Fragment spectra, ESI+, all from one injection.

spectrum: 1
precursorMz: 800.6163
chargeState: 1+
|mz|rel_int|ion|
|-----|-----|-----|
|184.073|100|C5H15NO4P+|
ID: Ion formula probably C45H87NO8P+. Likely class: Glycerophospholipids.

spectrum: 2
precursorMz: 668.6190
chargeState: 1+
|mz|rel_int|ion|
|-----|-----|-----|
|283.263|97|C18H35O2+|
|311.294|100|C20H39O2+|
|668.620|70|C41H82NO5+ precursor|
ID: Ion formula probably C41H82NO5+.

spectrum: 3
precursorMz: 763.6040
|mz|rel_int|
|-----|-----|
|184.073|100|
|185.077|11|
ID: [M+H]+ of PC 34:0, C42H84NO8P. What was isolated is the M+1 isotope of that ion.

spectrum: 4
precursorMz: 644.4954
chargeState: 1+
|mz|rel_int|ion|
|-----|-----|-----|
|89.060|91|C4H9O2+|
|97.927|11||
|133.086|100|C6H13O3+|
|177.112|29|C8H17O4+|
|193.843|12||
|438.074|15||
|459.277|25||
|536.592|14||
|548.318|14||
|627.962|14||
ID: Ion formula probably C32H70NO11+. The call may need more than this one scan.
Ranked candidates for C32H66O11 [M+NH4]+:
- CCCCCCCCCCCCOCCOCCOCCOCCOCCOCCOCCOCCOCCOCCO: 0.31
- something else: 0.69

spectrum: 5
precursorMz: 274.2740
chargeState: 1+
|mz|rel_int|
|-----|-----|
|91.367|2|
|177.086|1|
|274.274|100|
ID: Ion formula C16H36NO2+; adduct and structure open. This scan alone may not settle the call.

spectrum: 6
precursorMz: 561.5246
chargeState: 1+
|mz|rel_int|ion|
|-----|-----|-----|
|69.070|49|C5H9+|
|81.070|83|C6H9+|
|83.085|67|C6H11+|
|84.975|50||
|88.038|42||
|95.085|98|C7H11+|
|97.065|48|C6H9O+|
|121.101|80|C9H13+|
|135.117|62|C10H15+|
|279.268|100|C19H35O+|
|316.736|56||
|406.425|52||
|445.777|60||
ID: Ion formula probably C37H69O3+.

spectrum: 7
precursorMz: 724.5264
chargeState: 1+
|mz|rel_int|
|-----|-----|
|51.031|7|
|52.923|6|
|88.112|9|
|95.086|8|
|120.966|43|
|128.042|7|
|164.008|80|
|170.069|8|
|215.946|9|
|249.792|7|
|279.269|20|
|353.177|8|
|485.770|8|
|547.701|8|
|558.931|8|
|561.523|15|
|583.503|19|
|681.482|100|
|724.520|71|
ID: Low-mass fragments fit 95.086 C7H11+, 88.112 C5H14N+.

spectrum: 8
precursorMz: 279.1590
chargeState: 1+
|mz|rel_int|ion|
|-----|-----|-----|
|57.070|4|C4H9+|
|149.023|100|C8H5O3+|
ID: Tentatively Dibutyl phthalate, CCCCOC(=O)c1ccccc1C(=O)OCCCC or a related isomer (C16H22O4, [M+H]+). Likely class: Benzene and substituted derivatives.
Ranked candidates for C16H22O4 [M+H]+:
- Dibutyl phthalate, CCCCOC(=O)c1ccccc1C(=O)OCCCC: 0.41
- Octyl hydrogen phthalate, CCCCCCCCOC(=O)c1ccccc1C(=O)O: 0.12
- Diisobutyl phthalate, CC(C)COC(=O)c1ccccc1C(=O)OCC(C)C: 0.06
- Butyl isobutyl phthalate, CCCCOC(=O)c1ccccc1C(=O)OCC(C)C: 0.05
- something else: 0.36

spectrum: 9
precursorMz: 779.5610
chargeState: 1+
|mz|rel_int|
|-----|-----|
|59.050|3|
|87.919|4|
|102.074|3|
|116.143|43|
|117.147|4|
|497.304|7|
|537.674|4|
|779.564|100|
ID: Low-mass fragments fit 116.143 C7H18N+, 59.050 C3H7O+.

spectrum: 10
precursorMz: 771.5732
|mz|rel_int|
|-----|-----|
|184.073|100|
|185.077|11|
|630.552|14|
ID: Ion formula C43H81NO8P+; adduct and structure open. Likely class: Glycerophospholipids. What was isolated is the M+1 isotope of that ion.

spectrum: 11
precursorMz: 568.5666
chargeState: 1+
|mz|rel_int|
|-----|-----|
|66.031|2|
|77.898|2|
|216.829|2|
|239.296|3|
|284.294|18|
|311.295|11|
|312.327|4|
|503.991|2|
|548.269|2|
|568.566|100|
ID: Ion formula C36H74NO3+; adduct and structure open.

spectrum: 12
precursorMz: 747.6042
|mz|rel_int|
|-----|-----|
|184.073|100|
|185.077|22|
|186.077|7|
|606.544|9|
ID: Candidate ion formulas, none certain: C41H84N2O7P+ (84% of fragment height).

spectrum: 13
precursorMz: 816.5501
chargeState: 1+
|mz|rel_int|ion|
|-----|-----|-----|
|88.961|14||
|119.002|13||
|164.009|55|C2H8NNaO4P+|
|184.074|23||
|443.280|16|C27H39O5+|
|501.260|17||
|609.377|15||
|675.531|100||
|773.507|21|C43H75NaO8P+|
|816.550|24|C45H80NNaO8P+ precursor|
ID: Ion formula C45H80NNaO8P+; adduct and structure open. Likely class: Glycerophospholipids.

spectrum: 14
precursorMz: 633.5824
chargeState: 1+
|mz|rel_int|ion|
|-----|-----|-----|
|50.071|6||
|57.070|8|C4H9+|
|59.002|6||
|71.086|6|C5H11+|
|81.070|11|C6H9+|
|83.085|8|C6H11+|
|85.101|7|C6H13+|
|95.086|13|C7H11+|
|97.101|10|C7H13+|
|109.101|8|C8H13+|
|156.042|6|C7H8O4+•|
|293.284|8|C20H37O+|
|318.756|7||
|379.132|7||
|537.073|6||
|545.951|7||
|633.583|100|C41H77O4+ precursor|
ID: Ion formula probably C41H77O4+. Likely class: Glycerolipids.

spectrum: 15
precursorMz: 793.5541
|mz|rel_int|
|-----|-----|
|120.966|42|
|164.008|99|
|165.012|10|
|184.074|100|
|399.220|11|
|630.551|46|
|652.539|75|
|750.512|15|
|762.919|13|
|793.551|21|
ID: Ion formula C43H80NNaO8P+; adduct and structure open. Likely class: Glycerophospholipids. What was isolated is the M+1 isotope of that ion.

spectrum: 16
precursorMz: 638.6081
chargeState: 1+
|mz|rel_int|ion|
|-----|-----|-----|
|179.939|9||
|271.169|10||
|276.034|8||
|283.263|100|C18H35O2+|
|311.296|89|C20H39O2+|
|391.421|9||
|638.609|91|C40H80NO4+ precursor|
ID: Ion formula probably C40H80NO4+.

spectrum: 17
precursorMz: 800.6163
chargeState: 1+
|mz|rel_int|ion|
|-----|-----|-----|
|184.073|100|C5H15NO4P+|
ID: Ion formula probably C45H87NO8P+. Likely class: Glycerophospholipids.

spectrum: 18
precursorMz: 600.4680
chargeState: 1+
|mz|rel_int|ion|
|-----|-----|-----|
|59.049|14|C3H7O+|
|63.991|11||
|65.090|10||
|89.060|100|C4H9O2+|
|126.997|13||
|133.086|97|C6H13O3+|
|177.112|60|C8H17O4+|
|211.055|12||
|222.067|11||
|286.854|12||
|295.885|12||
|386.835|23||
|404.847|46||
|415.251|65||
|496.908|15||
|539.915|13||
ID: Tentatively Polidocanol, CCCCCCCCCCCCOCCOCCOCCOCCOCCOCCOCCOCCOCCO or a related isomer (C30H62O10, [M+NH4]+). Likely class: Organooxygen compounds. This scan alone may not settle the call.
Ranked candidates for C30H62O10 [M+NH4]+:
- Polidocanol, CCCCCCCCCCCCOCCOCCOCCOCCOCCOCCOCCOCCOCCO: 0.68
- something else: 0.32

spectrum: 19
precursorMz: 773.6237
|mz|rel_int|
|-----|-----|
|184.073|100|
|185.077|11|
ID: [M+H]+ of PC O-36:2, C44H86NO7P. What was isolated is the M+1 isotope of that ion.

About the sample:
Organism: Homo sapiens
Instrument: Thermo Q Exactive Orbitrap
Genotype: THEM6 knockout 2 (CRISPR)
Strain: 22Rv1
Material: prostate cancer cells
Extract: butanol-methanol 1:1
Sample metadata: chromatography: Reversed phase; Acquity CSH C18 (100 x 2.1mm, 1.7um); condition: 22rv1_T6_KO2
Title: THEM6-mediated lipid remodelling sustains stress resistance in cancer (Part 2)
